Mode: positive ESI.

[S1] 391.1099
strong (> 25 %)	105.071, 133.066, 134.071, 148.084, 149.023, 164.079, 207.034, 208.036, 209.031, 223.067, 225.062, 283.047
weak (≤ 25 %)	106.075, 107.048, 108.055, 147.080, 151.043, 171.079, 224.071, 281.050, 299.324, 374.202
By mass alone: 105.071 C8H9+. Retention time: 7.4 min.

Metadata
Source given for the study: unidentified soil organisms
Acquired on: TripleTOF 5600
Method: positive mode, TripleTOF 5600
Material: soil
Project: Nitrogen deposition soil samples
